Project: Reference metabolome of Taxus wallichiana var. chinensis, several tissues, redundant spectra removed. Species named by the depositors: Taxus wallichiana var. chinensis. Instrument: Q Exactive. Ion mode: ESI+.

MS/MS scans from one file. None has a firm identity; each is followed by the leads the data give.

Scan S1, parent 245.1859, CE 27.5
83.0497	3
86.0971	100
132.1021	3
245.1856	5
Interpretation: [M+H]+ of C12H24N2O3; a weak lead is Leucylleucine, CC(C)CC(N)C(=O)NC(CC(C)C)C(=O)O or something close to it. Class: Carboxylic acids and derivatives. (p = 0.55).
Assigned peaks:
86.0971: C5H12N+
245.1856: C12H25N2O3+ precursor
Candidates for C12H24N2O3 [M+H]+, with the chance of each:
Leucylleucine, CC(C)CC(N)C(=O)NC(CC(C)C)C(=O)O 55%
H-Leu-Ile-OH, CCC(C)C(NC(=O)C(N)CC(C)C)C(=O)O 5%
H-Ile-Leu-OH, CCC(C)C(N)C(=O)NC(CC(C)C)C(=O)O 4%
Isoleucylisoleucine, CCC(C)C(N)C(=O)NC(C(=O)O)C(C)CC 3%
other 33%

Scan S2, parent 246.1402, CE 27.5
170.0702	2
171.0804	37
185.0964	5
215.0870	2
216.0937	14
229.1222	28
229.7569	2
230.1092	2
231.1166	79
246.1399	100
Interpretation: Reads as metal adduct ion. (p = 0.63)

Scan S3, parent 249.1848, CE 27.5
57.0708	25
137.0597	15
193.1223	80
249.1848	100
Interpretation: Likely 3',5'-Bis(tert-butyl)-4'-hydroxyacetophenone, CC(=O)c1cc(C(C)(C)C)c(O)c(C(C)(C)C)c1 (C16H24O2, [M+H]+). (p = 0.76).
Assigned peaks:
57.0708: C4H9+ (piece *C(C)(C)C)
137.0597: C8H9O2+
193.1223: C12H17O2+ (piece *c1cc(C(C)=O)cc(C(C)(C)C)c1O)
249.1848: C16H25O2+ precursor
Candidates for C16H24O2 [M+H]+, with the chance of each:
3',5'-Bis(tert-butyl)-4'-hydroxyacetophenone, CC(=O)c1cc(C(C)(C)C)c(O)c(C(C)(C)C)c1 76%
1-(3,5-ditert-butyl-2-hydroxyphenyl)ethanone, CC(=O)c1cc(C(C)(C)C)cc(C(C)(C)C)c1O 3%
7-tert-butyl-2,2,8-trimethyl-3,4-dihydrochromen-6-ol, Cc1c2c(cc(O)c1C(C)(C)C)CCC(C)(C)O2 3%
other 18%

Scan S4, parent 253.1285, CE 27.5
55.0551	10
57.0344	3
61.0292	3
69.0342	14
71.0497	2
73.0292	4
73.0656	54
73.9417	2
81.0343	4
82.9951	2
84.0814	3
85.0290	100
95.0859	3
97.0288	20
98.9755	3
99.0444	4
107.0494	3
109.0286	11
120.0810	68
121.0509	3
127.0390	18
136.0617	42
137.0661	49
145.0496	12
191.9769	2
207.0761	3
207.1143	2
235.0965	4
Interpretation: Mass differences fit C6H12O6 to 73.0656. Fragments with one fitting formula: 120.0810 C8H10N+.

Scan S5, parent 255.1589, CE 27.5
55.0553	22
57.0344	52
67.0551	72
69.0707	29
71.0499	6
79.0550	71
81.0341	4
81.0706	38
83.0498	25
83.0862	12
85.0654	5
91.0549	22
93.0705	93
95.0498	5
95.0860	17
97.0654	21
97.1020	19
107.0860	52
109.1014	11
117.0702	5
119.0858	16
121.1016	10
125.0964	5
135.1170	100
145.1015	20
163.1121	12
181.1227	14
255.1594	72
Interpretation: Likely formula C14H22O4 ([M+H]+, ion C14H23O4+). (p = 0.72).
Assigned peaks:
57.0344: C3H5O+
67.0551: C5H7+
69.0707: C5H9+
71.0499: C4H7O+
79.0550: C6H7+
81.0341: C5H5O+
81.0706: C6H9+
83.0498: C5H7O+
83.0862: C6H11+
85.0654: C5H9O+
91.0549: C7H7+
93.0705: C7H9+
95.0498: C6H7O+
95.0860: C7H11+
97.0654: C6H9O+
97.1020: C7H13+
107.0860: C8H11+
109.1014: C8H13+
117.0702: C9H9+
119.0858: C9H11+
121.1016: C9H13+
125.0964: C8H13O+
135.1170: C10H15+
145.1015: C11H13+
163.1121: C11H15O+ loss of C3H8O3
181.1227: C11H17O2+ loss of C3H6O2
255.1594: C14H23O4+ precursor

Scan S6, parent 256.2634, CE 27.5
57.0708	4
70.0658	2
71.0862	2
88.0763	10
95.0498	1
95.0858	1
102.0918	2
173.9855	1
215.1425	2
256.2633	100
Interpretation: [M+H]+ of C16H33NO; a weak lead is 4-Dodecylmorpholine, CCCCCCCCCCCCN1CCOCC1 or something close to it. (p = 0.58).
Assigned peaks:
57.0708: C4H9+
70.0658: C4H8N+
71.0862: C5H11+
88.0763: C4H10NO+
95.0858: C7H11+
102.0918: C5H12NO+
256.2633: C16H34NO+ precursor
Candidates, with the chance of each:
4-Dodecylmorpholine, CCCCCCCCCCCCN1CCOCC1 as [M+H]+ 58%
Lauryldiethanolamine, CCCCCCCCCCCCN(CCO)CCO as [M+H-H2O]+ 13%
other 29%

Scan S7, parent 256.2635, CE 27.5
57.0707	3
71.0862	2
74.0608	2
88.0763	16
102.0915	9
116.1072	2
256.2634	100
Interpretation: [M+H]+ of C16H33NO; probably Palmitamide, CCCCCCCCCCCCCCCC(N)=O or a near isomer. Class: Fatty Acyls. (p = 0.86).
Assigned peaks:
57.0707: C4H9+
71.0862: C5H11+
74.0608: C3H8NO+
88.0763: C4H10NO+
102.0915: C5H12NO+
116.1072: C6H14NO+
256.2634: C16H34NO+ precursor
Candidates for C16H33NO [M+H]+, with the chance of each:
Palmitamide, CCCCCCCCCCCCCCCC(N)=O 86%
other 14%

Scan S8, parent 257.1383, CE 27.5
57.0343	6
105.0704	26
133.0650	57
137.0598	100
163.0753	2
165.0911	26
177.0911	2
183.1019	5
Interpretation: [M+H]+ of C13H20O5; best candidate, uncertain: 2-[4-(3-Hydroxypropyl)-2-methoxyphenoxy]-1,3-propanediol, COc1cc(CCCO)ccc1OC(CO)CO. (p = 0.65).
Assigned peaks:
57.0343: C3H5O+
105.0704: C8H9+
133.0650: C9H9O+
137.0598: C8H9O2+
165.0911: C10H13O2+ loss of C3H8O3
183.1019: C10H15O3+ loss of C3H6O2
Candidates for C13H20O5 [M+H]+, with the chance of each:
2-[4-(3-Hydroxypropyl)-2-methoxyphenoxy]-1,3-propanediol, COc1cc(CCCO)ccc1OC(CO)CO 65%
other 35%

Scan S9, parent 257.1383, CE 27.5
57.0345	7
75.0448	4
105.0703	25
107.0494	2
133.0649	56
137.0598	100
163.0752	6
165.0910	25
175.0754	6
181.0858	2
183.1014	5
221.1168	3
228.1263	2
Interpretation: [M+H]+ of C13H20O5; best candidate, uncertain: 2-[4-(3-Hydroxypropyl)-2-methoxyphenoxy]-1,3-propanediol, COc1cc(CCCO)ccc1OC(CO)CO. Class: Phenol ethers. (p = 0.65).
Assigned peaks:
57.0345: C3H5O+
105.0703: C8H9+
133.0649: C9H9O+
137.0598: C8H9O2+
163.0752: C10H11O2+ loss of C3H10O3
165.0910: C10H13O2+ loss of C3H8O3
175.0754: C11H11O2+ loss of C2H10O3
183.1014: C10H15O3+ loss of C3H6O2
Candidates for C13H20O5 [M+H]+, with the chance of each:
2-[4-(3-Hydroxypropyl)-2-methoxyphenoxy]-1,3-propanediol, COc1cc(CCCO)ccc1OC(CO)CO 65%
other 35%

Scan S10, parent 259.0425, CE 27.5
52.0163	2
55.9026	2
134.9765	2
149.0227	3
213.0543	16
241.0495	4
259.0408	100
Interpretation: Tentative formulas, best first: C14H11O3S+ 0.16.

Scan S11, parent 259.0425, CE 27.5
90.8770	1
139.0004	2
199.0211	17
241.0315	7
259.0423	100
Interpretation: Likely formula C8H12O8 ([M+Na]+, ion C8H12NaO8+). (p = 0.72).
Assigned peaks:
139.0004: C4H4NaO4+
199.0211: C6H8NaO6+ loss of C2H4O2
241.0315: C8H10NaO7+ loss of H2O
259.0423: C8H12NaO8+ precursor
Candidates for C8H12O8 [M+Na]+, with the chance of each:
6-acetyloxy-glucuronic acid, CC(=O)OC1OC(C(=O)O)C(O)C(O)C1O 28%
5-acetyloxy-3,4,6-trihydroxyoxane-2-carboxylic acid, CC(=O)OC1C(O)OC(C(=O)O)C(O)C1O (in silico) 3%
other 69%

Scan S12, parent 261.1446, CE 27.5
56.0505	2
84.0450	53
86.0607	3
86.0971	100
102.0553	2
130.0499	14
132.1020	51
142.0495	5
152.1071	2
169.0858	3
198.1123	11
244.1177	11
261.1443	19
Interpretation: [M+H]+ of C11H20N2O5; a weak lead is gamma-Glutamylleucine, CC(C)CC(NC(=O)CCC(N)C(=O)O)C(=O)O or something close to it. Class: Carboxylic acids and derivatives. (p = 0.58).
Assigned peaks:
84.0450: C4H6NO+
86.0971: C5H12N+
130.0499: C5H8NO3+
132.1020: C6H14NO2+
142.0495: C6H8NO3+
198.1123: C10H16NO3+ loss of CH5NO2
244.1177: C11H18NO5+ loss of NH3
261.1443: C11H21N2O5+ precursor
Candidates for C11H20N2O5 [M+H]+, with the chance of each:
gamma-Glutamylleucine, CC(C)CC(NC(=O)CCC(N)C(=O)O)C(=O)O 58%
gamma-Glu-Ile, CCC(C)C(NC(=O)CCC(N)C(=O)O)C(=O)O 15%
2-[[(4S)-4-amino-4-carboxybutanoyl]amino]hexanoic acid, CCCCC(NC(=O)CCC(N)C(=O)O)C(=O)O 8%
other 19%

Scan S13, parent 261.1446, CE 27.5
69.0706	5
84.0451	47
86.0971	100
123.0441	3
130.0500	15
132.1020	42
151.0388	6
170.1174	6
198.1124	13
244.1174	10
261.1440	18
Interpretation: [M+H]+ of C11H20N2O5; a weak lead is gamma-Glutamylleucine, CC(C)CC(NC(=O)CCC(N)C(=O)O)C(=O)O or something close to it. (p = 0.58).
Assigned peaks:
69.0706: C5H9+
84.0451: C4H6NO+
86.0971: C5H12N+
130.0500: C5H8NO3+
132.1020: C6H14NO2+
151.0388: C8H7O3+
170.1174: C9H16NO2+ loss of C2H5NO3
198.1124: C10H16NO3+ loss of CH5NO2
244.1174: C11H18NO5+ loss of NH3
261.1440: C11H21N2O5+ precursor
Candidates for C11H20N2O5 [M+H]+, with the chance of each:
gamma-Glutamylleucine, CC(C)CC(NC(=O)CCC(N)C(=O)O)C(=O)O 58%
gamma-Glu-Ile, CCC(C)C(NC(=O)CCC(N)C(=O)O)C(=O)O 15%
2-[[(4S)-4-amino-4-carboxybutanoyl]amino]hexanoic acid, CCCCC(NC(=O)CCC(N)C(=O)O)C(=O)O 8%
other 19%

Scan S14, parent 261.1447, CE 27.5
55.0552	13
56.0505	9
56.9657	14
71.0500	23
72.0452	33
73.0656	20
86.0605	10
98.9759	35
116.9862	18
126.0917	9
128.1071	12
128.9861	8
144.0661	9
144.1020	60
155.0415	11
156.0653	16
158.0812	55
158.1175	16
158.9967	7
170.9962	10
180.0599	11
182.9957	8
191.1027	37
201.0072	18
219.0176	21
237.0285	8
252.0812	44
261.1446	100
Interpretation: Tentative composition C11H21N2O5+. (p = 0.58).
Assigned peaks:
55.0552: C4H7+
56.0505: C3H6N+
71.0500: C4H7O+
72.0452: C3H6NO+
73.0656: C4H9O+
86.0605: C4H8NO+
126.0917: C7H12NO+
128.1071: C7H14NO+
144.0661: C6H10NO3+
144.1020: C7H14NO2+
156.0653: C7H10NO3+
158.0812: C7H12NO3+
158.1175: C8H16NO2+
191.1027: C7H15N2O4+ loss of C4H6O
261.1446: C11H21N2O5+ precursor

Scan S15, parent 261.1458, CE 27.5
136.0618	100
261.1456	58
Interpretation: Tentative composition C12H17N6O+. (p = 0.64).
Assigned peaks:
136.0618: C5H6N5+
261.1456: C12H17N6O+ precursor
